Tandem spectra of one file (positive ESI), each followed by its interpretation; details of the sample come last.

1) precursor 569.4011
[95.0338, 12] [C2H7O4+] [108.0429, 7] [122.0572, 6] [C5H9NNaO+] [150.0891, 5] [C7H13NNaO+] [179.1277, 25] [C8H19O4+] [211.1178, 14] [223.1420, 31] [C10H20N2NaO2+] [258.2304, 6] [266.1971, 11] [C13H24N5O+] [296.1942, 100] [C13H27N3NaO3+] [297.1979, 14]
Assignment: Best ion formula, uncertain: C26H54N6NaO6+. Estimated probability 0.76. tR 10.3 min.

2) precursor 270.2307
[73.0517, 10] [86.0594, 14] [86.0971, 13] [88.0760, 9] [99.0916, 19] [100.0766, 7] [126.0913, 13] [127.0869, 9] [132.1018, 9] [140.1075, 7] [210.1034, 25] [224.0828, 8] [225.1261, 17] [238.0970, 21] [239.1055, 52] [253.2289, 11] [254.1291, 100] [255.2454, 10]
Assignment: By mass alone: 127.0869 C6H11N2O+, 99.0916 C5H11N2+. tR 10.4 min.

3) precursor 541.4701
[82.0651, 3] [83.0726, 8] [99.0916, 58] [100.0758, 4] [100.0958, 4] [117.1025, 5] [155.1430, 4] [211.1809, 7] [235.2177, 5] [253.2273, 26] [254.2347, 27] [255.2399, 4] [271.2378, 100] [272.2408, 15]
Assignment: The ion at 271.2378 would be the monomer if this is a proton-bound dimer. Tentative formulas, best first: C30H61N4O4+, score 0.51. If right, neutral C30H60N4O4, [M+H]+. Under C30H61N4O4+: assigned ions: 271.2378 C15H31N2O2+, 253.2273 C15H29N2O+, 211.1809 C12H23N2O+, 155.1430 C10H19O+, 117.1025 C5H13N2O+, 99.0916 C5H11N2+. tR 10.6 min.

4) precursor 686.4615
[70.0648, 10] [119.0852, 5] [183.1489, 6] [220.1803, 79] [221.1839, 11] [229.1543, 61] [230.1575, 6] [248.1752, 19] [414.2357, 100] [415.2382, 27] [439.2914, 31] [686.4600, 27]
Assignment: By mass alone: 119.0852 C9H11+, 70.0648 C4H8N+. tR 10.8 min.

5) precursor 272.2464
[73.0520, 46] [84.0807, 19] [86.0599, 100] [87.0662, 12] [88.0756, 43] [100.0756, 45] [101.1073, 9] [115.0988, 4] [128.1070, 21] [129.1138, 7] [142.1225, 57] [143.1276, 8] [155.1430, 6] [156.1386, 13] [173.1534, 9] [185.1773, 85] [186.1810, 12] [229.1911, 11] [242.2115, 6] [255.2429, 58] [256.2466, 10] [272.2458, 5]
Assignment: By mass alone: 129.1138 C5H13N4+, 101.1073 C5H13N2+. tR 11.1 min.

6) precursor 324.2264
[95.0340, 34] [108.0417, 23] [C4H7NNaO+] [109.0489, 3] [110.0579, 9] [C4H9NNaO+] [122.0574, 21] [C5H9NNaO+] [136.0729, 4] [C6H11NNaO+] [150.0887, 7] [C7H13NNaO+] [164.1045, 8] [C8H15NNaO+] [178.1203, 11] [C9H17NNaO+] [207.1592, 100] [208.1631, 14] [222.1469, 4] [238.1413, 4] [239.1490, 72] [240.1520, 9] [251.1730, 90] [C12H24N2NaO2+] [252.1754, 12] [262.2140, 7] [294.2274, 39] [295.2311, 7] [324.2254, 66] [precursor]
Assignment: C15H31N3NaO3+; most likely C15H31N3O3 as [M+Na]+. No structure assigned. Another ion of the same compound would help confirm this. Estimated probability 0.82. tR 11.1 min.

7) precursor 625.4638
[95.0340, 10] [C2H7O4+] [108.0418, 5] [C4H7NNaO+] [122.0575, 4] [178.1202, 3] [207.1593, 22] [239.1493, 12] [251.1729, 33] [C12H24N2NaO2+] [252.1762, 4] [294.2278, 8] [324.2257, 100] [C15H31N3NaO3+] [325.2289, 15]
Assignment: Best ion formula, uncertain: C30H62N6NaO6+. Estimated probability 0.80. tR 11.1 min.

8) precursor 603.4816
[73.0519, 6] [86.0599, 6] [C4H8NO+] [100.0757, 3] [142.1225, 9] [C8H16NO+] [185.1774, 29] [186.1811, 3] [229.1912, 3] [255.2433, 16] [C15H31N2O+] [272.2461, 100] [273.2491, 17] [302.2440, 6] [C15H32N3O3+]
Assignment: Best ion formula, uncertain: C30H63N6O6+. Estimated probability 0.82. tR 11.1 min.
Structure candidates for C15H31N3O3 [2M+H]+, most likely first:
CCCCCCCCCC(=O)NCC(C(C)C)[N+]([O-])=NO (in silico), p=0.21
something else, p=0.79

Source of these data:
Source: Burkholderia
Instrument: impact
Sample: extract: solid-phase extraction; medium: LB; strain: Burkholderia cenocepacia K56-2; genotype: wild type
Study: Burkholderia trimethoprim LB
Accession: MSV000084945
